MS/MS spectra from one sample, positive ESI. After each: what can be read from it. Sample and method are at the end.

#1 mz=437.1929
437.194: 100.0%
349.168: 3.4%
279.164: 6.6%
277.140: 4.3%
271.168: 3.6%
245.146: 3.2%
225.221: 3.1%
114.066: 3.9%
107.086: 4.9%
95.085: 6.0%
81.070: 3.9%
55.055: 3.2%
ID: Tentative composition C24H30NaO6+. Eluted at 317 s.
Annotated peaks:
  55.055 = C4H7+
  81.070 = C6H9+
  95.085 = C7H11+
  107.086 = C8H11+
  271.168 = C18H23O2+ loss of C6H7NaO4
  277.140 = C14H22NaO4+ loss of C10H8O2
  437.194 = C24H30NaO6+ precursor

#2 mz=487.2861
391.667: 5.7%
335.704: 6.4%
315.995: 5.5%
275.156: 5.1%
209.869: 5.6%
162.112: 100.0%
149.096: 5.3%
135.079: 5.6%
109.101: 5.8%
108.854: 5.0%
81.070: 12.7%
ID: Small ions: 162.112 C7H16NO3+, 149.096 C10H13O+, 109.101 C8H13+, 81.070 C6H9+. No confident formula. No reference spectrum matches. Eluted at 323 s.

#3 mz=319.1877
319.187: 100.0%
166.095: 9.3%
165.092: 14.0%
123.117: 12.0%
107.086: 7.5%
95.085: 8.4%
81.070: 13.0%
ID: Tentative composition C17H28NaO4+. Another ion of the same compound would help confirm this. Eluted at 324 s.
Annotated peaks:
  81.070 = C6H9+
  95.085 = C7H11+
  107.086 = C8H11+
  123.117 = C9H15+ loss of C8H13NaO4
  319.187 = C17H28NaO4+ precursor

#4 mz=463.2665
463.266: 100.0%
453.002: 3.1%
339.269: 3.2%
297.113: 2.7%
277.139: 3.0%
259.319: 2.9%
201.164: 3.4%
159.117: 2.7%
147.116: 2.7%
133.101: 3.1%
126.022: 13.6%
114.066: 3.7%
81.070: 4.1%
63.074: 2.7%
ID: Small ions: 159.117 C12H15+, 147.116 C11H15+, 133.101 C10H13+, 114.066 C4H8N3O+, 81.070 C6H9+. No confident formula. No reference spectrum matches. Eluted at 325 s.

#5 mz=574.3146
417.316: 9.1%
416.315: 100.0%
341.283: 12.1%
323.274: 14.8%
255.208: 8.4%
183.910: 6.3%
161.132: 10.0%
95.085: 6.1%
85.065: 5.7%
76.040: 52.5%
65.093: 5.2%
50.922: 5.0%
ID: Small ions: 161.132 C12H17+, 95.085 C7H11+, 85.065 C5H9O+, 76.040 C2H6NO2+. Tentative formulas, best first: C35H44NO6+, score 0.36; C28H49NO9P+, score 0.25; C27H48N3O8S+, score 0.18. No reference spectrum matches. Eluted at 332 s.

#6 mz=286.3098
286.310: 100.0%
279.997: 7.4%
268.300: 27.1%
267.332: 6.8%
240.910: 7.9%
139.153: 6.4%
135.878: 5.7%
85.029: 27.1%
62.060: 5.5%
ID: Tentative composition C18H40NO+. Eluted at 372 s.

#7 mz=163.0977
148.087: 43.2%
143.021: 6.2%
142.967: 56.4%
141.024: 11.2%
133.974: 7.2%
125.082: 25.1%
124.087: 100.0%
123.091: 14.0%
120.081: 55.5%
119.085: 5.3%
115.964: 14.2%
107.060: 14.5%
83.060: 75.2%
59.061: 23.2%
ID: Tentative composition C8H11N4+. Eluted at 429 s.
Annotated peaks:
  59.061 = C2H7N2+ loss of C6H4N2
  83.060 = C4H7N2+ loss of C4H4N2
  107.060 = C6H7N2+ loss of C2H4N2
  123.091 = C7H11N2+ loss of CN2
  124.087 = C6H10N3+ loss of C2HN
  125.082 = C5H9N4+ loss of C3H2

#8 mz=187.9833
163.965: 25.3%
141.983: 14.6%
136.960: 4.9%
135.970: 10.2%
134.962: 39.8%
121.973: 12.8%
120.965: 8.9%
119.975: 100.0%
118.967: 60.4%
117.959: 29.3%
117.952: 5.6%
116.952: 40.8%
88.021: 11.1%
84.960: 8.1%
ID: Likely inorganic or metal-containing ion. Eluted at 429 s.

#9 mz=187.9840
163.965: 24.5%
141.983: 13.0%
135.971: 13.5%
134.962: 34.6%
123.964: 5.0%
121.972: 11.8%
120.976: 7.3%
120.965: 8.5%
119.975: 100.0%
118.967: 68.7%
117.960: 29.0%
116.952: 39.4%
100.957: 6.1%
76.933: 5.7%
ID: Likely inorganic or metal-containing ion. Eluted at 460 s.

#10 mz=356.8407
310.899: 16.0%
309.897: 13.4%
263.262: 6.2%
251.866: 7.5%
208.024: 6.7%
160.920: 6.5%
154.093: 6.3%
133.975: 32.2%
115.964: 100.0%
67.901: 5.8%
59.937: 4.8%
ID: Likely inorganic or metal-containing ion. Eluted at 487 s.

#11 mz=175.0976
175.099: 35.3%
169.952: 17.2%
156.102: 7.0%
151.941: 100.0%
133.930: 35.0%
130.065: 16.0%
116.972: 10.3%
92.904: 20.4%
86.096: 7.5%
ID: Tentative composition C9H11N4+. This spectrum alone may not be enough to confirm it. Some main peaks are unassigned, so the spectrum may be mixed. Eluted at 516 s.

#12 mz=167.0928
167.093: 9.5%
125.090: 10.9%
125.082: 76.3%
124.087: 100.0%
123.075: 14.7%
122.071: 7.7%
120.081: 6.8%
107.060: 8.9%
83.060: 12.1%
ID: Likely formula C7H10N4O ([M+H]+, ion C7H11N4O+). Eluted at 621 s.
Structure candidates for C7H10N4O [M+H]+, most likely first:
  N-(2-amino-6-methylpyrimidin-4-yl)acetamide, CC(=O)Nc1cc(C)nc(N)n1, p=29%
  CC(=O)Nc1nc(C)nc(C)n1 (in silico), p=5%
  something else, p=66%
Annotated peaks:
  83.060 = C4H7N2+ loss of C3H4N2O
  107.060 = C6H7N2+ loss of CH4N2O
  122.071 = C6H8N3+ loss of CH3NO
  124.087 = C6H10N3+ loss of HNCO
  125.082 = C5H9N4+ loss of C2H2O
  167.093 = C7H11N4O+ precursor

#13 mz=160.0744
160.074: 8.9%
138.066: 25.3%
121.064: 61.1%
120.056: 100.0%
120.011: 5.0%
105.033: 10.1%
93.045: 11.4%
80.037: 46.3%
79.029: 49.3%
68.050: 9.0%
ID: Small ions: 120.056 C6H6N3+, 93.045 C5H5N2+, 68.050 C4H6N+. No confident formula. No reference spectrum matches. Eluted at 648 s.

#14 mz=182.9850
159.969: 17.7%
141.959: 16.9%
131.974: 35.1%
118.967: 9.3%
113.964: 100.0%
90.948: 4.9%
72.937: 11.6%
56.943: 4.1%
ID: Likely inorganic or metal-containing ion. Eluted at 715 s.

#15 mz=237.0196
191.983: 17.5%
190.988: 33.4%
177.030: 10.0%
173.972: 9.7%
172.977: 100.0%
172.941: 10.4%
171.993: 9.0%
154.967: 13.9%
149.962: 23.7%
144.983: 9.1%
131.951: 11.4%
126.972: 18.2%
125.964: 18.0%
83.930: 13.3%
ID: Likely inorganic or metal-containing ion. Eluted at 719 s.

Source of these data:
Species: Homo sapiens
Mass spectrometer: Q Exactive
Preparation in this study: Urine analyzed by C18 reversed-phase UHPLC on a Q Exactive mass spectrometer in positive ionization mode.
Clinical group: healthy
Material: urine
Method: C18 RP-UHPLC positive mode, Q Exactive
Study: SEED Grants - - Urine
